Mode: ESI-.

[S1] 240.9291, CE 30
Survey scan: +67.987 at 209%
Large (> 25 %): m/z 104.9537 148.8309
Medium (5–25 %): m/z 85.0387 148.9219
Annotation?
Likely inorganic or metal-containing ion. (p = 0.80). tR 1001 s.

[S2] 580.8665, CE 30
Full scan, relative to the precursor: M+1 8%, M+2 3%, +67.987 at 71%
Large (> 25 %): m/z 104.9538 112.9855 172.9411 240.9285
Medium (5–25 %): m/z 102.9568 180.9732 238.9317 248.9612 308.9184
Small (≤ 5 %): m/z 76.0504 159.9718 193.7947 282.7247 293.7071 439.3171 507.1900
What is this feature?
Likely inorganic or metal-containing ion. (p = 0.80). tR 1002 s.

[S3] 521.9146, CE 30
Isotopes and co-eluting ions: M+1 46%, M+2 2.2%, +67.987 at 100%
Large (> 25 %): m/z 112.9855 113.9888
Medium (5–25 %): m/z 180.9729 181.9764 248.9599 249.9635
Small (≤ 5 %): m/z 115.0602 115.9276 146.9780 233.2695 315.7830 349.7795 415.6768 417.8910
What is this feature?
Likely inorganic or metal-containing ion. (p = 0.80). tR 1002 s.

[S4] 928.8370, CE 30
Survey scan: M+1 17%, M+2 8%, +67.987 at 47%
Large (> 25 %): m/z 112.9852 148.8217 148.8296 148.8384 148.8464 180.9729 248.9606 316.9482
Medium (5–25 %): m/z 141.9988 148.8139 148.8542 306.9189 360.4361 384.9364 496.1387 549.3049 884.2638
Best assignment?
Likely salt cluster ion: C14O14F21Na6-. (p = 0.79). tR 1003 s.

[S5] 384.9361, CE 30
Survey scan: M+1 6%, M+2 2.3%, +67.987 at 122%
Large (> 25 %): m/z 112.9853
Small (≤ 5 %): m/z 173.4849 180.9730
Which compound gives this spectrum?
Likely salt cluster ion: C6O6F9Na2-. (p = 0.96). tR 1003 s.

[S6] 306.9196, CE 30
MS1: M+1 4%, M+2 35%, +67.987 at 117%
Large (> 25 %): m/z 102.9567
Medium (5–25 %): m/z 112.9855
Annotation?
Likely salt cluster ion: C4H4O8ClNa4-. (p = 0.97). tR 1004 s.

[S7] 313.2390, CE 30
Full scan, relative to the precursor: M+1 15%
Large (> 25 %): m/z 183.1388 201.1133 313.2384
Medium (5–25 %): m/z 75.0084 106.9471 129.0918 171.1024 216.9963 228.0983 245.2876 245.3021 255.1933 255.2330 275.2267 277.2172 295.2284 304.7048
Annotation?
Probably FA 18:1;O2, C18H34O4, as [M-H]-. (p = 0.77). tR 1004 s.
Peak formulas, by exact mass: 75.0084 C2H3O3-; 129.0918 C7H13O2- loss of C11H20O2; 171.1024 C9H15O3- loss of C9H18O; 183.1388 C11H19O2- loss of C7H14O2; 201.1133 C10H17O4- loss of C8H16; 255.2330 C16H31O2- loss of C2H2O2; 277.2172 C18H29O2- loss of 2 H2O; 295.2284 C18H31O3- loss of H2O; 313.2384 precursor

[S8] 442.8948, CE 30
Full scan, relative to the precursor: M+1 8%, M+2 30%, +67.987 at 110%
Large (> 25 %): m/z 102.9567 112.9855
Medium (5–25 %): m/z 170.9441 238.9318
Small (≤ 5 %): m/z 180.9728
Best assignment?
Likely inorganic or metal-containing ion. (p = 0.80). tR 1005 s.

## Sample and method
Organism: Helicoverpa armigera
MS platform: Thermo Fusion Tribrid Orbitrap
Study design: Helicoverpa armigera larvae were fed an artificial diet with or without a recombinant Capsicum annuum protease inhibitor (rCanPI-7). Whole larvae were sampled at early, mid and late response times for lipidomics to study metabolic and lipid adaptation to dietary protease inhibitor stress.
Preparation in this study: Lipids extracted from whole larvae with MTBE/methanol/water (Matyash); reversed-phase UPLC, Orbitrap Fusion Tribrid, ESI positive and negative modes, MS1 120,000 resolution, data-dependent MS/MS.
Treatment: artificial diet (control)
Medium: artificial diet
Method: negative mode
Time: late response (48 h)
Material: whole larvae
Dataset: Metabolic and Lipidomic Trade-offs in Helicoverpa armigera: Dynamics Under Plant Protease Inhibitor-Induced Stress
